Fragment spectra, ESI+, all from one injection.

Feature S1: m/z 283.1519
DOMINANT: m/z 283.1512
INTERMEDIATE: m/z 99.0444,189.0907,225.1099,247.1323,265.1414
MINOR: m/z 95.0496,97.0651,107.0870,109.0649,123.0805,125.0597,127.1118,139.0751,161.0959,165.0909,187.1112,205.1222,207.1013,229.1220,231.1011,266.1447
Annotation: Best ion formula, uncertain: C13H24NaO5+. This scan alone may not settle the call. Elutes at 2.2 min.
Assigned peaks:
95.0496 C6H7O+
97.0651 C6H9O+
99.0444 C5H7O2+
109.0649 C7H9O+
125.0597 C7H9O2+
127.1118 C8H15O+
139.0751 C8H11O2+
161.0959 C11H13O+
165.0909 C10H13O2+
187.1112 C13H15O+
205.1222 C13H17O2+
225.1099 C10H18NaO4+
265.1414 C13H22NaO4+
283.1512 C13H24NaO5+ precursor

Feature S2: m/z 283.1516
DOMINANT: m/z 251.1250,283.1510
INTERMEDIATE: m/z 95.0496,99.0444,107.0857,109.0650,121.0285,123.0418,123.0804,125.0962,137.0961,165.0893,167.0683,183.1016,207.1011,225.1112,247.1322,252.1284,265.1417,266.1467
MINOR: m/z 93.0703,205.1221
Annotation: Best ion formula, uncertain: C13H24NaO5+. This scan alone may not settle the call. Elutes at 2.4 min.
Assigned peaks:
93.0703 C7H9+
95.0496 C6H7O+
99.0444 C5H7O2+
107.0857 C8H11+
109.0650 C7H9O+
121.0285 C7H5O2+
123.0418 C5H8NaO2+
137.0961 C9H13O+
165.0893 C8H14NaO2+
167.0683 C7H12NaO3+
183.1016 C10H15O3+
205.1221 C13H17O2+
251.1250 C12H20NaO4+
265.1417 C13H22NaO4+
283.1510 C13H24NaO5+ precursor

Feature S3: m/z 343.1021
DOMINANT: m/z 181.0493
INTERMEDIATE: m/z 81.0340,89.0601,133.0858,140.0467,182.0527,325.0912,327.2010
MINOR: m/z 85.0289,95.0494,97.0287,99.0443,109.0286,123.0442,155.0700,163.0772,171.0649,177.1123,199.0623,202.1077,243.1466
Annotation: Tentatively COc1cc(C(=O)OCC2OC(O)C(O)C(O)C2O)cc(OC)c1O or a related isomer (C15H20O10, [M+H-H2O]+). Elutes at 2.1 min.
Assigned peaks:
81.0340 C5H5O+
89.0601 C4H9O2+
133.0858 C6H13O3+
155.0700 C8H11O3+
181.0493 C9H9O4+
325.0912 C15H17O8+
Chance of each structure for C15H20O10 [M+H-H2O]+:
0.37 COc1cc(C(=O)OCC2OC(O)C(O)C(O)C2O)cc(OC)c1O
0.09 Benzoic acid + 1O, 2MeO, O-Hex, COc1cc(C(=O)OC2OC(CO)C(O)C(O)C2O)cc(OC)c1O
0.54 other

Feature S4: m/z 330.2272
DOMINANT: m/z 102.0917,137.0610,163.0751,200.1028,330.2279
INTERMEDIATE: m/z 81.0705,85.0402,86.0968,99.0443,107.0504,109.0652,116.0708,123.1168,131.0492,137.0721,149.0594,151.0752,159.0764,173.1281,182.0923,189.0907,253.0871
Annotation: Ion C17H32NO5+, likely [M+H]+ of C17H31NO5; structure open. This scan alone may not settle the call. Elutes at 2.3 min.
Assigned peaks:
81.0705 C6H9+
86.0968 C5H12N+
99.0443 C5H7O2+
102.0917 C5H12NO+
109.0652 C7H9O+
116.0708 C5H10NO2+
123.1168 C9H15+
131.0492 C9H7O+
149.0594 C9H9O2+
151.0752 C9H11O2+
163.0751 C10H11O2+
330.2279 C17H32NO5+ precursor
Chance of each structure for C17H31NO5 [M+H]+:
0.16 CCOC(=O)CCC(=O)OC1CC(C)(C)N(CCO)C(C)(C)C1 (in silico)
0.03 CCOC(=O)CCC(=O)OC(C)N1C(C)(C)CC(O)CC1(C)C
0.81 other

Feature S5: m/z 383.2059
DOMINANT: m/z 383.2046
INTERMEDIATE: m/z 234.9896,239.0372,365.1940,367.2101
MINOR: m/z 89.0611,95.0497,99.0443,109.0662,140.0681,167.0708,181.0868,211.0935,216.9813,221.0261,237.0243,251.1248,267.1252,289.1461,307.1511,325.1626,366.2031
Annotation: Fragments with one fitting formula: 167.0708 C9H11O3+, 99.0443 C5H7O2+, 95.0497 C6H7O+. Elutes at 2.2 min.

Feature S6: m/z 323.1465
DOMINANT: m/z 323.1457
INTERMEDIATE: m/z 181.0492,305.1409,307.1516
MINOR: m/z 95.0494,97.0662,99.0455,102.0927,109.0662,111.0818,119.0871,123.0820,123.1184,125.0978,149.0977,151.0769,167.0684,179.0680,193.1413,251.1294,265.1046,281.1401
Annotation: Best ion formula, uncertain: C15H24NaO6+. This scan alone may not settle the call. Elutes at 2.1 min.

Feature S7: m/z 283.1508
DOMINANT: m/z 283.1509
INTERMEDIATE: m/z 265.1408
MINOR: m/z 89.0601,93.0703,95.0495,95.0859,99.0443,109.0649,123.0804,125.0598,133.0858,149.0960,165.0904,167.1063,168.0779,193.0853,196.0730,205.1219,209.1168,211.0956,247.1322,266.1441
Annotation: Ion C13H24NaO5+, likely [M+Na]+ of C13H24O5; structure open. Elutes at 2.0 min.
Assigned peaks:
89.0601 C4H9O2+
93.0703 C7H9+
95.0495 C6H7O+
95.0859 C7H11+
99.0443 C5H7O2+
109.0649 C7H9O+
125.0598 C7H9O2+
133.0858 C6H13O3+
149.0960 C10H13O+
165.0904 C10H13O2+
167.1063 C10H15O2+
205.1219 C13H17O2+
209.1168 C12H17O3+
265.1408 C13H22NaO4+
283.1509 C13H24NaO5+ precursor

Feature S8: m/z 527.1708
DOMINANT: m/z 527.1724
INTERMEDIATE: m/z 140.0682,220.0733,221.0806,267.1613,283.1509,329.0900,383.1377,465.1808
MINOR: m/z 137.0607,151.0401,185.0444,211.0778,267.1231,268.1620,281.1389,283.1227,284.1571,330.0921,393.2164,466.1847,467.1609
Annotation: The ion is C22H32NaO13+. This scan alone may not settle the call. Elutes at 2.1 min.

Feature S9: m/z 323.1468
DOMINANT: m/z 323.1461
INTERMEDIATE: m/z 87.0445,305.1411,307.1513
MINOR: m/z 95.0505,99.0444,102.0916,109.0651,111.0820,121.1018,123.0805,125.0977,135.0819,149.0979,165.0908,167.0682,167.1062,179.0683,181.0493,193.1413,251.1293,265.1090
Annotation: Fragments with one fitting formula: 121.1018 C9H13+, 109.0651 C7H9O+, 102.0916 C5H12NO+, 99.0444 C5H7O2+, 87.0445 C4H7O2+. Elutes at 2.2 min.

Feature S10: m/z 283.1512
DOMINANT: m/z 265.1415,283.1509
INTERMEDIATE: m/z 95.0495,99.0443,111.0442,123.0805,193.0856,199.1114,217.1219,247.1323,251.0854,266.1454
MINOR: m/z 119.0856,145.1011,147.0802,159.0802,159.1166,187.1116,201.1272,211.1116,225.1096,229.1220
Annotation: Ion C13H24NaO5+, likely [M+Na]+ of C13H24O5; structure open. This scan alone may not settle the call. Elutes at 2.1 min.
Assigned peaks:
95.0495 C6H7O+
99.0443 C5H7O2+
111.0442 C6H7O2+
119.0856 C9H11+
145.1011 C11H13+
147.0802 C10H11O+
159.0802 C11H11O+
159.1166 C12H15+
187.1116 C13H15O+
225.1096 C10H18NaO4+
265.1415 C13H22NaO4+
283.1509 C13H24NaO5+ precursor

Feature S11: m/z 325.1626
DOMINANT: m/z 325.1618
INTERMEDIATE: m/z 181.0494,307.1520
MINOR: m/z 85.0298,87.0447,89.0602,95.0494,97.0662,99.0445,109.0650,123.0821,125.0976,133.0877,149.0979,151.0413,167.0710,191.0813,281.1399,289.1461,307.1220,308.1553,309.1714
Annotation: Ion C15H26NaO6+, likely [M+Na]+ of C15H26O6; structure open. This scan alone may not settle the call. Elutes at 2.0 min.
Assigned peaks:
87.0447 C4H7O2+
89.0602 C4H9O2+
95.0494 C6H7O+
99.0445 C5H7O2+
109.0650 C7H9O+
167.0710 C9H11O3+
307.1520 C15H24NaO5+
325.1618 C15H26NaO6+ precursor

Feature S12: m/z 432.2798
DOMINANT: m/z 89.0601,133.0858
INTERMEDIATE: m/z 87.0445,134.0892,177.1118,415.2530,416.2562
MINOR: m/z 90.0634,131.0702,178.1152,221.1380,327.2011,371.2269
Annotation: Likely Nonaethylene glycol, OCCOCCOCCOCCOCCOCCOCCOCCOCCO (C18H38O10, [M+NH4]+). Class: Organooxygen compounds. Elutes at 2.1 min.
Assigned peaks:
87.0445 C4H7O2+
89.0601 C4H9O2+ (*CCOCCO)
133.0858 C6H13O3+ (*CCOCCOCCO)
177.1118 C8H17O4+ (*CCOCCOCCOCCO)
221.1380 C10H21O5+ (*CCOCCOCCOCCOCCO)
415.2530 C18H39O10+
Chance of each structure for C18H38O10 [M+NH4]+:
0.88 Nonaethylene glycol, OCCOCCOCCOCCOCCOCCOCCOCCOCCO
0.12 other

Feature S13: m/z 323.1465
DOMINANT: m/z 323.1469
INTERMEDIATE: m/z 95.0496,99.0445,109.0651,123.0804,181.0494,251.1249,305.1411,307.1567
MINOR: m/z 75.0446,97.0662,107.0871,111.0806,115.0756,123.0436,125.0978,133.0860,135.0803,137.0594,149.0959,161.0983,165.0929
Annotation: Ion C15H24NaO6+, likely [M+Na]+ of C15H24O6; structure open. This scan alone may not settle the call. Elutes at 2.4 min.
Assigned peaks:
75.0446 C3H7O2+
95.0496 C6H7O+
99.0445 C5H7O2+
109.0651 C7H9O+
111.0806 C7H11O+
115.0756 C6H11O2+
123.0436 C7H7O2+
133.0860 C6H13O3+
135.0803 C9H11O+
137.0594 C8H9O2+
149.0959 C10H13O+
181.0494 C9H9O4+
251.1249 C12H20NaO4+
323.1469 C15H24NaO6+ precursor

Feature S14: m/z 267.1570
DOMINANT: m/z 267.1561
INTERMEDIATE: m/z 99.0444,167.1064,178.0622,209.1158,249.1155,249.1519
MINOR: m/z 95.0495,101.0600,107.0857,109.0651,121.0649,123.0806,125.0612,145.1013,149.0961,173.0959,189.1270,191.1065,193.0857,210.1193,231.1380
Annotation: Best ion formula, uncertain: C13H24NaO4+. This spectrum alone may not be enough to confirm it. Elutes at 2.1 min.
Assigned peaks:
95.0495 C6H7O+
99.0444 C5H7O2+
101.0600 C5H9O2+
107.0857 C8H11+
109.0651 C7H9O+
121.0649 C8H9O+
145.1013 C11H13+
149.0961 C10H13O+
167.1064 C10H15O2+
189.1270 C13H17O+
209.1158 C10H18NaO3+
267.1561 C13H24NaO4+ precursor

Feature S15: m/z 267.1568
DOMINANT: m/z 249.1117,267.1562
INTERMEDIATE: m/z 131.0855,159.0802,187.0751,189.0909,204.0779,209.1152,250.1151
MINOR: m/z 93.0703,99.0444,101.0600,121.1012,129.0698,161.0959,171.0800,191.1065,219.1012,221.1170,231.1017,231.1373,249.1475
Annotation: Best ion formula, uncertain: C13H24NaO4+. This scan alone may not settle the call. Elutes at 2.4 min.

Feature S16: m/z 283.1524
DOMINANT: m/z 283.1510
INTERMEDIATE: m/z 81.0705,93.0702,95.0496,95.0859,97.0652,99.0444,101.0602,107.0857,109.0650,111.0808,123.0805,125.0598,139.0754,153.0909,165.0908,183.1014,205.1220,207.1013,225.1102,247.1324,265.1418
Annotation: Neutral losses: H2O to 265.1418, 2 H2O to 247.1324. Fragments with one fitting formula: 125.0598 C7H9O2+, 111.0808 C7H11O+, 109.0650 C7H9O+, 107.0857 C8H11+, 101.0602 C5H9O2+, 99.0444 C5H7O2+, 97.0652 C6H9O+, 95.0859 C7H11+, 95.0496 C6H7O+, 93.0702 C7H9+, 81.0705 C6H9+. Elutes at 2.3 min.

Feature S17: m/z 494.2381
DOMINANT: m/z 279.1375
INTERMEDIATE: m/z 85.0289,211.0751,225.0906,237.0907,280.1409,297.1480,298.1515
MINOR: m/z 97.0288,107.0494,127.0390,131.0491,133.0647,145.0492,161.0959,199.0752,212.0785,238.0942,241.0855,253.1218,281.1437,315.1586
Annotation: Ion C25H36NO9+, likely [M+NH4]+ of C25H32O9; structure open. Elutes at 2.4 min.

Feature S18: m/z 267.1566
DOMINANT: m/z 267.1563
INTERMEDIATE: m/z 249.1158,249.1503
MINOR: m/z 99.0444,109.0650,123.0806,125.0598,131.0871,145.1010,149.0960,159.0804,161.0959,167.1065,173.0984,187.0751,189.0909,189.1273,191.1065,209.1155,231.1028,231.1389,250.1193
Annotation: Best ion formula, uncertain: C13H24NaO4+. This scan alone may not settle the call. Elutes at 2.3 min.

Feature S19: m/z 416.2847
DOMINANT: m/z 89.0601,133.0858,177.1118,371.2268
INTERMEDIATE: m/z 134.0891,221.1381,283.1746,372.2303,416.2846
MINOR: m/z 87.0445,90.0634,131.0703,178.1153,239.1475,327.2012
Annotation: Ion C18H42NO9+, likely [M+NH4]+ of C18H38O9; structure open. Class: Organooxygen compounds. Elutes at 2.0 min.
Assigned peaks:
89.0601 C4H9O2+
133.0858 C6H13O3+
177.1118 C8H17O4+
221.1381 C10H21O5+
283.1746 C12H27O7+
327.2012 C14H31O8+
371.2268 C16H35O9+
416.2846 C18H42NO9+ precursor
Chance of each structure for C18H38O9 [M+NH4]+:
0.41 3,6,9,12,15,18,21,24-octaoxahexacosan-1-ol, CCOCCOCCOCCOCCOCCOCCOCCOCCO
0.59 other

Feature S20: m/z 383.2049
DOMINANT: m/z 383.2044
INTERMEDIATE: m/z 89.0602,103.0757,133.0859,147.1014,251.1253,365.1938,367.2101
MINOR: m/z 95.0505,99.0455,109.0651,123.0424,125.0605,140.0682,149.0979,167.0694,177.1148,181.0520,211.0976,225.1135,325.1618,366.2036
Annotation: Best ion formula, uncertain: C18H32NaO7+. This scan alone may not settle the call. Elutes at 2.3 min.
Assigned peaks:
89.0602 C4H9O2+
103.0757 C5H11O2+
109.0651 C7H9O+
123.0424 C5H8NaO2+
125.0605 C7H9O2+
133.0859 C6H13O3+
147.1014 C7H15O3+
211.0976 C11H15O4+
251.1253 C12H20NaO4+
325.1618 C15H26NaO6+
365.1938 C18H30NaO6+
383.2044 C18H32NaO7+ precursor

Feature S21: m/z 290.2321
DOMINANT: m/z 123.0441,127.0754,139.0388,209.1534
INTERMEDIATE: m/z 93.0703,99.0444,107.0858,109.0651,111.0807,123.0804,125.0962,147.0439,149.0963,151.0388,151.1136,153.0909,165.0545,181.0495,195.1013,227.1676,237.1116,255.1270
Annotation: Not annotated. Elutes at 2.3 min.

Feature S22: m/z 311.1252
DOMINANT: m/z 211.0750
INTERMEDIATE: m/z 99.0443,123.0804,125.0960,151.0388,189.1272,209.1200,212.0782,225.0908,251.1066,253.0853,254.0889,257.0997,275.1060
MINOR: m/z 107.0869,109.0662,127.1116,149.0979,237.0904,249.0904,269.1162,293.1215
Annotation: Fragments with one fitting formula: 99.0443 C5H7O2+. Ranked ion formulas (unconfirmed): C17H20NaO4+ 0.08. Elutes at 2.2 min.

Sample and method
Source given for the study: environmental samples
Acquired on: Q Exactive
Preparation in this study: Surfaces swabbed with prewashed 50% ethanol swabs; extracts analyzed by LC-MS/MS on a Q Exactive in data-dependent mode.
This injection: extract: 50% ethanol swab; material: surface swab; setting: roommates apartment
Title: MS Human Habitat Group 4
Tags: Room, floor, furniture, environment
